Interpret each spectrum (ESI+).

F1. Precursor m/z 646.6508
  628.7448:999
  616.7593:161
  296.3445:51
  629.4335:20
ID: Likely inorganic or metal-containing ion. A better scan would help confirm this. RT = 25.5 min

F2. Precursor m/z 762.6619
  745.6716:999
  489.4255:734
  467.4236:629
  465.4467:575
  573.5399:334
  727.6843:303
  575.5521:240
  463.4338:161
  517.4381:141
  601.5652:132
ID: The ion is C47H88NO6+. A better scan would help confirm this. Some main peaks are unassigned, so the spectrum may be mixed. RT = 25.6 min

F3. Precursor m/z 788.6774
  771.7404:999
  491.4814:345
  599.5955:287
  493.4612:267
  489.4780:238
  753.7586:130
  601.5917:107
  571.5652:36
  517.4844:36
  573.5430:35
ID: Best ion formula, uncertain: C49H90NO6+. RT = 25.7 min

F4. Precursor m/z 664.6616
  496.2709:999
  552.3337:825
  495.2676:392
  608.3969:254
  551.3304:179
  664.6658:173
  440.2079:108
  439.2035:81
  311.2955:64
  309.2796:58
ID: Best ion formula, uncertain: C43H86NO3+. Some main peaks are unassigned, so the spectrum may be mixed. RT = 25.7 min

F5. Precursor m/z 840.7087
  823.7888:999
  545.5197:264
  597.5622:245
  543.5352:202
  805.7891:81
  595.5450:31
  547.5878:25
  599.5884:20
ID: Best ion formula, uncertain: C53H94NO6+. A better scan would help confirm this. Some main peaks are unassigned, so the spectrum may be mixed. RT = 25.8 min

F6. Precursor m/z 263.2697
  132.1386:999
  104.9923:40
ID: Best ion formula, uncertain: C14H35N2O2+. RT = 25.8 min.
Peak assignments: 132.1386 C7H18NO+

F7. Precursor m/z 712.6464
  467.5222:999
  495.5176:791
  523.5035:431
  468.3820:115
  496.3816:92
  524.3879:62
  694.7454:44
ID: The ion is C43H86NO6+. A better scan would help confirm this. RT = 25.9 min

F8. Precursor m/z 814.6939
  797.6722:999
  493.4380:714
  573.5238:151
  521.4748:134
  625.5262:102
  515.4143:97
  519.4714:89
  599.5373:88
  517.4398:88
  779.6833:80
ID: Best ion formula, uncertain: C51H92NO6+. RT = 25.9 min

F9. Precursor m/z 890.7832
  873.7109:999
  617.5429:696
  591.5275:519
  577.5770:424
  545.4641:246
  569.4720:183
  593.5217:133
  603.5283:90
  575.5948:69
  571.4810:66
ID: Best ion formula, uncertain: C55H104NO7+. A better scan would help confirm this. RT = 25.9 min

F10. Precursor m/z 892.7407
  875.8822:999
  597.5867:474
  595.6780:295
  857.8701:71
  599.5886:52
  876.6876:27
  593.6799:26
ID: Best ion formula, uncertain: C57H98NO6+. A better scan would help confirm this. Some main peaks are unassigned, so the spectrum may be mixed. RT = 26.0 min

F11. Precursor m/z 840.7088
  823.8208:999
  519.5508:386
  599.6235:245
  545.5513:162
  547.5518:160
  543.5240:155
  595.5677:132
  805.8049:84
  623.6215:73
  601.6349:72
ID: Best ion formula, uncertain: C53H94NO6+. RT = 26.0 min

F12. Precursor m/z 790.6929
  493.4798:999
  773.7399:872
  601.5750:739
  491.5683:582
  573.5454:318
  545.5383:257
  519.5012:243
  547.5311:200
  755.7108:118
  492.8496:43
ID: The ion is C49H92NO6+. A better scan would help confirm this. RT = 26.1 min

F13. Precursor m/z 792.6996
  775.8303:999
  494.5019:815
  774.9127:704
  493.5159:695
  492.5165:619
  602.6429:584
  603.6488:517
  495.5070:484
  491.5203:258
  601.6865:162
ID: Best ion formula, uncertain: C49H92NO6+. The selected precursor is its M+2 isotope peak. RT = 26.1 min

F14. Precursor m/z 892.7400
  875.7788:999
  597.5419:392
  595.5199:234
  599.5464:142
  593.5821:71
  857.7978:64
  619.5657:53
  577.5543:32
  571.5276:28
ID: Best ion formula, uncertain: C57H98NO6+. Some main peaks are unassigned, so the spectrum may be mixed. RT = 26.1 min

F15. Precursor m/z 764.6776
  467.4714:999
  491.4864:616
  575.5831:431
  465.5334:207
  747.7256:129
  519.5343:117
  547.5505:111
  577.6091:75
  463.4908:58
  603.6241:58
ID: Best ion formula, uncertain: C47H90NO6+. RT = 26.1 min

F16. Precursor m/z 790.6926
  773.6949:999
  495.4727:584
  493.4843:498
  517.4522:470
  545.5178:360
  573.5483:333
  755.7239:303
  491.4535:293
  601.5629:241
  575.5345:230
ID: Best ion formula, uncertain: C49H92NO6+. RT = 26.2 min

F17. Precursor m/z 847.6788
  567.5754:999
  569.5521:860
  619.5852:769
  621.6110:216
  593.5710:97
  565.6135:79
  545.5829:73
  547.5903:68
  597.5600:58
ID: The ion is C53H92NaO6+. A better scan would help confirm this. RT = 26.3 min

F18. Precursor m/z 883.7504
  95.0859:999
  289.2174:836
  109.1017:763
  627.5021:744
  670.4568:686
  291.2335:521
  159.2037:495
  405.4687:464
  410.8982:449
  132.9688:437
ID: Best ion formula, uncertain: C55H99N2O6+. Another ion of the same compound would help confirm this. RT = 26.3 min

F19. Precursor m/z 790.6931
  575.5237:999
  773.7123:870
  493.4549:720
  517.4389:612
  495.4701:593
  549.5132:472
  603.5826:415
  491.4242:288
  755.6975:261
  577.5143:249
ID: Best ion formula, uncertain: C49H92NO6+. Some main peaks are unassigned, so the spectrum may be mixed. RT = 26.4 min

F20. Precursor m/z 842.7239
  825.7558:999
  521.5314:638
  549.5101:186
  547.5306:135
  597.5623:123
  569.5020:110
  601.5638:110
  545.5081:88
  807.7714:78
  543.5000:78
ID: Best ion formula, uncertain: C53H96NO6+. RT = 26.5 min

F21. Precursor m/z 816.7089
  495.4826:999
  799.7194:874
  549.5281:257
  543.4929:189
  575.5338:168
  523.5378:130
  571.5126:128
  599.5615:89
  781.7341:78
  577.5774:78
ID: Best ion formula, uncertain: C51H94NO6+. RT = 26.5 min

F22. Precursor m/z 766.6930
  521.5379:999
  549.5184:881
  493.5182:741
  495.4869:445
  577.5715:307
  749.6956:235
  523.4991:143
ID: The ion is C47H92NO6+. A better scan would help confirm this. RT = 26.6 min

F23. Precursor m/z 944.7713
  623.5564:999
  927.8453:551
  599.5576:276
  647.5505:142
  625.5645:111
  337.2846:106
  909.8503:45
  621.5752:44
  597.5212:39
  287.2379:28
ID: Likely formula C61H98O6 ([M+NH4]+, ion C61H102NO6+). RT = 26.6 min.
Peak assignments: 647.5505 C40H73NO5+• | 623.5564 C46H71+ | 599.5576 C44H71+

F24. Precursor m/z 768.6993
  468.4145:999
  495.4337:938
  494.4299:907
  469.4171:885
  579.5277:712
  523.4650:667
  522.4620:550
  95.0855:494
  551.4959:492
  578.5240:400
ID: Best ion formula, uncertain: C47H92NO6+. The selected precursor is its M+2 isotope peak. RT = 26.6 min

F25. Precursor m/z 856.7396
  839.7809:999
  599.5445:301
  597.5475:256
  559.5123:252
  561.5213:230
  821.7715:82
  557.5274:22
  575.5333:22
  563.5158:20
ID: Best ion formula, uncertain: C54H98NO6+. RT = 26.6 min

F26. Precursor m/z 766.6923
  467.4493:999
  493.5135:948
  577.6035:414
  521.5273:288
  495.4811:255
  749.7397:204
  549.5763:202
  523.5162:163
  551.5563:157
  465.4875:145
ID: The ion is C47H92NO6+. A better scan would help confirm this. RT = 26.7 min

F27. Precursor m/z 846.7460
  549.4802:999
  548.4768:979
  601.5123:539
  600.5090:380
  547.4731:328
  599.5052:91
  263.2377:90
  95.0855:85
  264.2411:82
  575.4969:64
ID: The ion is C53H98NO6+. The selected precursor is its M+2 isotope peak. RT = 26.7 min

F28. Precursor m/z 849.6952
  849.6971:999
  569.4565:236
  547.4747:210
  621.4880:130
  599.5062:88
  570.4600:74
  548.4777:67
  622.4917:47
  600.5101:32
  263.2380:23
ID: Best ion formula, uncertain: C53H94NaO6+. RT = 26.8 min.
Peak assignments: 849.6971 precursor | 621.4880 C39H66NaO4+ | 599.5062 C39H67O4+ | 547.4747 C35H63O4+ | 263.2380 C18H31O+

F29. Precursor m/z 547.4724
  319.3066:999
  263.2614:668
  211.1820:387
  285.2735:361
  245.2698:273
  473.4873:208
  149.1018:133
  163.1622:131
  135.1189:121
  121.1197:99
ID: The ion is C35H63O4+. A better scan would help confirm this. RT = 26.8 min

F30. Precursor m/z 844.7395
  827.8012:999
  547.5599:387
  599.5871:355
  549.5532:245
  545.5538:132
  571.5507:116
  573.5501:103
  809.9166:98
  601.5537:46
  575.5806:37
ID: Best ion formula, uncertain: C53H98NO6+. Some main peaks are unassigned, so the spectrum may be mixed. RT = 26.9 min

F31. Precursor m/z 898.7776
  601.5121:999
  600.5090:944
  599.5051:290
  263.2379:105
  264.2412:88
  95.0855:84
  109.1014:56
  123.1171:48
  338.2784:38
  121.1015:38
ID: The ion is C57H102NO6+. The selected precursor is its M+2 isotope peak. RT = 26.9 min

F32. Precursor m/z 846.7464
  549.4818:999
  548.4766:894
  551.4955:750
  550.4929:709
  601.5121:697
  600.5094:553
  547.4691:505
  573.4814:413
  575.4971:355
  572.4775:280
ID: Best ion formula, uncertain: C53H98NO6+. The selected precursor is its M+2 isotope peak. RT = 26.9 min

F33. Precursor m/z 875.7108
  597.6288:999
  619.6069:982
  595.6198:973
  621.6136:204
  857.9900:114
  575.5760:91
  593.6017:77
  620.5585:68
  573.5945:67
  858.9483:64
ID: The ion is C55H96NaO6+. A better scan would help confirm this. RT = 26.9 min

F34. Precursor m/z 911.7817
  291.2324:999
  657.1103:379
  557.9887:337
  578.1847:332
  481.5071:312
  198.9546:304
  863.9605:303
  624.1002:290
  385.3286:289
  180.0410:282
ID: Best ion formula, uncertain: C57H103N2O6+. Another ion of the same compound would help confirm this. RT = 26.9 min

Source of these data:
Organism or sample type: Homo sapiens
Instrument: LTQ Velos ETD
Clinical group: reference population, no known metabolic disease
Method: LC-MS/MS lipidomics positive mode
Material: blood plasma
Title: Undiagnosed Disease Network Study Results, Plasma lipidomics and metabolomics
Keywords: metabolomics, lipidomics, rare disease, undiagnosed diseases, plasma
